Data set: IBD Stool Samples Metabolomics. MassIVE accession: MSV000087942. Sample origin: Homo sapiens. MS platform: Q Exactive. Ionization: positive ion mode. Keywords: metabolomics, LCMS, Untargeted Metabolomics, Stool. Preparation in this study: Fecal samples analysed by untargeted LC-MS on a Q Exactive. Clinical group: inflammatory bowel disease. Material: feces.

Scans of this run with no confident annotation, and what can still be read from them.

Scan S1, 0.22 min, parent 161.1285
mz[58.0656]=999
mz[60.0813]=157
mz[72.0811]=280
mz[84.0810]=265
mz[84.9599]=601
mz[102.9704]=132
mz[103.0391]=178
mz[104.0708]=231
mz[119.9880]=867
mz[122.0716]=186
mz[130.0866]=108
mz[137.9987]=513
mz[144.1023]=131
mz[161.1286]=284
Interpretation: Ion formula C7H17N2O2+; adduct and structure open. Some main peaks are unassigned, so the spectrum may be mixed.

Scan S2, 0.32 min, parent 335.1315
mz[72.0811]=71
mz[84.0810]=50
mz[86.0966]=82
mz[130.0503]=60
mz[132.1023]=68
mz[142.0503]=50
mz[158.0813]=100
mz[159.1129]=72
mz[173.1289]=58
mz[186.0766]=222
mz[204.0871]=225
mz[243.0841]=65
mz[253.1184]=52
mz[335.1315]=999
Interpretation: Low-mass fragments fit 173.1289 C8H17N2O2+, 159.1129 C7H15N2O2+, 158.0813 C7H12NO3+, 142.0503 C6H8NO3+, 132.1023 C6H14NO2+, 130.0503 C5H8NO3+, 86.0966 C5H12N+, 84.0810 C5H10N+, 72.0811 C4H10N+. Often a marker: 86.0966 (leucine or isoleucine immonium), 84.0810 (lysine or pipecolate immonium); isomers are possible. Formula candidates: C10H19N6O7+ 0.09.

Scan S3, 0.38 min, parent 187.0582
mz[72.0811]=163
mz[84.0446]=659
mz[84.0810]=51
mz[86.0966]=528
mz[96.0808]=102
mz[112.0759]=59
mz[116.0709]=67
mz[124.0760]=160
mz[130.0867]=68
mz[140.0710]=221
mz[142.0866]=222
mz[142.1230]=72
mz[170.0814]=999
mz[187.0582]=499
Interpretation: Low-mass fragments fit 84.0446 C4H6NO+. Often a marker: 84.0446 (glutamate or glutamine fragment); isomers are possible.

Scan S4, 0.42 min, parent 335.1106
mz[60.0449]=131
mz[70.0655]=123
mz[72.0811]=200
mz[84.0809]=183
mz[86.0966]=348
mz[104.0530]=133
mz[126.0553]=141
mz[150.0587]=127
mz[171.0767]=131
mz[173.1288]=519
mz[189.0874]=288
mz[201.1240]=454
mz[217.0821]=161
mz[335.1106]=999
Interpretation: Low-mass fragments fit 173.1288 C8H17N2O2+, 171.0767 C7H11N2O3+, 126.0553 C6H8NO2+, 86.0966 C5H12N+, 84.0809 C5H10N+, 72.0811 C4H10N+, 70.0655 C4H8N+, 60.0449 C2H6NO+. Often a marker: 86.0966 (leucine or isoleucine immonium), 84.0809 (lysine or pipecolate immonium), 70.0655 (proline immonium); isomers are possible.

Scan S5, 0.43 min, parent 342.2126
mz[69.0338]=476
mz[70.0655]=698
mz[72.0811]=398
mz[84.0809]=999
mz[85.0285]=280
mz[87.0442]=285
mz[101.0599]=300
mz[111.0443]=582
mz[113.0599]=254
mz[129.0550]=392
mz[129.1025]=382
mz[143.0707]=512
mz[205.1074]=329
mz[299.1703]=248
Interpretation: Ion formula probably C14H32NO8+. The call may need more than this one scan.
Peaks: 299.1703: C12H27O8+ loss of C2H5N | 143.0707: C7H11O3+ loss of C7H21NO5 | 129.0550: C6H9O3+ | 113.0599: C6H9O2+ | 111.0443: C6H7O2+ | 101.0599: C5H9O2+ | 87.0442: C4H7O2+ | 85.0285: C4H5O2+ | 69.0338: C4H5O+

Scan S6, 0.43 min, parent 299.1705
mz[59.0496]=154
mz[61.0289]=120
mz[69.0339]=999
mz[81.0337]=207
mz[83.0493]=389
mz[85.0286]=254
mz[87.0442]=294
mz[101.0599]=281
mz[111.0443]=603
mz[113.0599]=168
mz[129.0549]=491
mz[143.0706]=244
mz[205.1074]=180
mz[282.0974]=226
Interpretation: Ion formula probably C12H27O8+.
Peaks: 205.1074: C9H17O5+ loss of C3H10O3 | 143.0706: C7H11O3+ loss of C5H16O5 | 129.0549: C6H9O3+ loss of C6H18O5 | 113.0599: C6H9O2+ loss of C6H18O6 | 111.0443: C6H7O2+ loss of C6H20O6 | 101.0599: C5H9O2+ loss of C7H18O6 | 87.0442: C4H7O2+ | 85.0286: C4H5O2+ | 83.0493: C5H7O+ | 81.0337: C5H5O+ | 69.0339: C4H5O+ | 61.0289: C2H5O2+ | 59.0496: C3H7O+

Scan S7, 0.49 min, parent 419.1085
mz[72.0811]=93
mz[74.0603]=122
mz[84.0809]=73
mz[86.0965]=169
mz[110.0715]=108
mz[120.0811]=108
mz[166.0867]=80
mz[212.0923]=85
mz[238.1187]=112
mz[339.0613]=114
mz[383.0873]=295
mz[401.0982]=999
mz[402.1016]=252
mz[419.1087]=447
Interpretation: Mass differences fit H2O to 401.0982, 2 H2O to 383.0873. Formula candidates: C19H19N2O9+ 0.86. The first would be C19H18N2O9 as [M+H]+. Assuming C19H19N2O9+: main product ions: 401.0982 C19H17N2O8+, 383.0873 C19H15N2O7+, 339.0613 C17H11N2O6+, 212.0923 C10H14NO4+, 166.0867 C9H12NO2+, 120.0811 C8H10N+, 86.0965 C5H12N+, 84.0809 C5H10N+, 74.0603 C3H8NO+, 72.0811 C4H10N+.

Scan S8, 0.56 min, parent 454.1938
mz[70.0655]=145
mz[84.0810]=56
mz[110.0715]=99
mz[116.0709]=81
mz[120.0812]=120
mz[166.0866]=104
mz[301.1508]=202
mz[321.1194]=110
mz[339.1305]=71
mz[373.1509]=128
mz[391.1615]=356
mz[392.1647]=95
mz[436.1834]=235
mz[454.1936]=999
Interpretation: Ion formula probably C19H28N5O8+.
Peaks: 454.1936: C19H28N5O8+ precursor | 436.1834: C19H26N5O7+ loss of H2O | 391.1615: C18H23N4O6+ loss of CH5NO2 | 373.1509: C18H21N4O5+ loss of CH7NO3 | 339.1305: C14H19N4O6+ loss of C5H9NO2 | 321.1194: C14H17N4O5+ loss of C5H11NO3 | 301.1508: C12H21N4O5+ loss of C7H7NO3 | 166.0866: C9H12NO2+ | 120.0812: C8H10N+ | 116.0709: C5H10NO2+ | 110.0715: C5H8N3+ | 84.0810: C5H10N+ | 70.0655: C4H8N+

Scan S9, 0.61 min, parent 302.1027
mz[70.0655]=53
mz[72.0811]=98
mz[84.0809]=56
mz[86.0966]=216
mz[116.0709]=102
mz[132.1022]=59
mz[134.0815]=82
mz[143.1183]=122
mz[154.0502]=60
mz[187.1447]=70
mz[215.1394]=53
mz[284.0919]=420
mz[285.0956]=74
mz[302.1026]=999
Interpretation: Ion formula probably C16H16NO5+.
Peaks: 302.1026: C16H16NO5+ precursor | 284.0919: C16H14NO4+ loss of H2O | 154.0502: C7H8NO3+ loss of C9H8O2 | 116.0709: C5H10NO2+ loss of C11H6O3 | 84.0809: C5H10N+ | 72.0811: C4H10N+ | 70.0655: C4H8N+

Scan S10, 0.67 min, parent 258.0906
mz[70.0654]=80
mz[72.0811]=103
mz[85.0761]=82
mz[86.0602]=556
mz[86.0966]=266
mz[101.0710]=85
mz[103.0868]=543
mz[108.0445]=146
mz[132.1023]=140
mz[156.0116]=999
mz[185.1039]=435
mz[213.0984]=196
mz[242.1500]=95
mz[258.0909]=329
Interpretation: Ion C10H16N3O3S+, likely [M+H]+ of C10H15N3O3S; structure open. Class: Benzene and substituted derivatives. A better scan would help confirm this.
Peaks: 258.0909: C10H16N3O3S+ precursor | 156.0116: C6H6NO2S+ loss of C4H10N2O | 132.1023: C6H14NO2+ loss of C4H2N2OS | 108.0445: C6H6NO+ loss of C4H10N2O2S | 103.0868: C4H11N2O+ loss of C6H5NO2S | 101.0710: C4H9N2O+ loss of C6H7NO2S | 86.0966: C5H12N+ loss of C5H4N2O3S | 86.0602: C4H8NO+ loss of C6H8N2O2S | 85.0761: C4H9N2+ loss of C6H7NO3S | 72.0811: C4H10N+ loss of C6H6N2O3S | 70.0654: C4H8N+ loss of C6H8N2O3S

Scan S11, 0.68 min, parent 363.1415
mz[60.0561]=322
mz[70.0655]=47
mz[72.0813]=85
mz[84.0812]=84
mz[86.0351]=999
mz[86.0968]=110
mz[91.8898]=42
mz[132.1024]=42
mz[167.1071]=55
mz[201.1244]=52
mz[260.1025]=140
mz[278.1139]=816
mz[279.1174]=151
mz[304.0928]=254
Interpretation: Low-mass fragments fit 167.1071 C10H15O2+, 86.0968 C5H12N+, 84.0812 C5H10N+, 72.0813 C4H10N+.

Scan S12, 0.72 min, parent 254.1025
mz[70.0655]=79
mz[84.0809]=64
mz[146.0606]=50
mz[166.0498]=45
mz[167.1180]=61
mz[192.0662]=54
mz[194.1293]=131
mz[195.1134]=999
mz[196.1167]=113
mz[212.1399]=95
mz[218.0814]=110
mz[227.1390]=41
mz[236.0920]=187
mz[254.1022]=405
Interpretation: Ion formula probably C12H16NO5+. Another ion of the same compound would help confirm this. Some main peaks are unassigned, so the spectrum may be mixed.

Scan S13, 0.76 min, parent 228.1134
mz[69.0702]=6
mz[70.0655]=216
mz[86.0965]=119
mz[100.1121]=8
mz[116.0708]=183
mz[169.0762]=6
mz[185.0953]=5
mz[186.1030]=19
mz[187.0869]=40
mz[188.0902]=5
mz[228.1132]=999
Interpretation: Ion formula probably C13H14N3O+. The call may need more than this one scan.

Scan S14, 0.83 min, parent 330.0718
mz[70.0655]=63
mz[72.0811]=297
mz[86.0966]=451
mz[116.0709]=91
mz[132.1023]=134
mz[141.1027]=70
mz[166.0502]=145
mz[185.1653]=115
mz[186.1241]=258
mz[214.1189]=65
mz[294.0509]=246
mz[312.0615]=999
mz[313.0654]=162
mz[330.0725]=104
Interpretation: Mass differences fit H2O to 312.0615, 2 H2O to 294.0509. Low-mass fragments fit 116.0709 C5H10NO2+, 86.0966 C5H12N+, 72.0811 C4H10N+, 70.0655 C4H8N+. Often a marker: 86.0966 (leucine or isoleucine immonium); isomers are possible.

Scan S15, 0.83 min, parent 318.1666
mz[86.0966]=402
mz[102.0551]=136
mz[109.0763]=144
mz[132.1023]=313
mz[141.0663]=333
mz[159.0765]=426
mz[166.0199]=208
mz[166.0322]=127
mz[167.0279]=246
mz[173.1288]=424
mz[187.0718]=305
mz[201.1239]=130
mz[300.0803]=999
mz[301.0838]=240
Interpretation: Ion C13H24N3O6+, likely [M+H]+ of C13H23N3O6; structure open.
Peaks: 201.1239: C9H17N2O3+ loss of C4H7NO3 | 187.0718: C7H11N2O4+ loss of C6H13NO2 | 173.1288: C8H17N2O2+ loss of C5H7NO4 | 159.0765: C6H11N2O3+ loss of C7H13NO3 | 141.0663: C6H9N2O2+ loss of C7H15NO4 | 132.1023: C6H14NO2+ loss of C7H10N2O4 | 109.0763: C6H9N2+ | 102.0551: C4H8NO2+ | 86.0966: C5H12N+
